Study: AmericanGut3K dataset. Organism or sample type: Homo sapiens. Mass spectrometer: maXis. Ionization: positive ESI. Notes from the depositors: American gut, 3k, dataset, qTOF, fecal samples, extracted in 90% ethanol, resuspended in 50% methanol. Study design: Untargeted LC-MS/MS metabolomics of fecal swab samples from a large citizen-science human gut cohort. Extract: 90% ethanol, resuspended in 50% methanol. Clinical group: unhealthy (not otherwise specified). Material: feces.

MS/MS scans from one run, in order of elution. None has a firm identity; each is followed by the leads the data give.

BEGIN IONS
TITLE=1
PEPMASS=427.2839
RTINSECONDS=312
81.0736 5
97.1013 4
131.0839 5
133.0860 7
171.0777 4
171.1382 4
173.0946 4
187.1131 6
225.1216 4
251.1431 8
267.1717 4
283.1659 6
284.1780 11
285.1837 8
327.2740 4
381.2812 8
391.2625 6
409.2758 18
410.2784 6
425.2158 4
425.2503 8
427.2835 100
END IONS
Best ion formula, uncertain: C27H39O4+. This scan alone may not settle the call.

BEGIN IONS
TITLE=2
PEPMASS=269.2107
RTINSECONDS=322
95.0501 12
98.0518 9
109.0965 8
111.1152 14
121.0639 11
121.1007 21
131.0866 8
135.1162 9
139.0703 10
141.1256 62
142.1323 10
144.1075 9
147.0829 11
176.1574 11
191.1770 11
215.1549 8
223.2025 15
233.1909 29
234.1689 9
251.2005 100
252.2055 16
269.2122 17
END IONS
Composition C16H29O3+; not identified further. This scan alone may not settle the call.
Annotated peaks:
- 121.0639 = C8H9O+
- 121.1007 = C9H13+
- 135.1162 = C10H15+
- 233.1909 = C16H25O+
- 251.2005 = C16H27O2+
- 269.2122 = C16H29O3+ (precursor)

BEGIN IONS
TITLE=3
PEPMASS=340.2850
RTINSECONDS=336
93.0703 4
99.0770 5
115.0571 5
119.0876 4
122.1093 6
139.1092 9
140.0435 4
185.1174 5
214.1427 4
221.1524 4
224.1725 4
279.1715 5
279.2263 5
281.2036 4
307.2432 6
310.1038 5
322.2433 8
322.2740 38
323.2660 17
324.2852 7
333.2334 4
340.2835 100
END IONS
Composition C20H38NO3+; not identified further.

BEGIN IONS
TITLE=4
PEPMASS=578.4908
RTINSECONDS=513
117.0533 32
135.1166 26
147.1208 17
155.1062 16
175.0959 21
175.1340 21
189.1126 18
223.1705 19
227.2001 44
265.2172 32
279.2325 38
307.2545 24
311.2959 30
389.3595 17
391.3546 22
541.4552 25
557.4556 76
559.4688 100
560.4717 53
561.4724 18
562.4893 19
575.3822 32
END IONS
Low-mass fragments fit 135.1166 C10H15+, 117.0533 C5H9O3+.
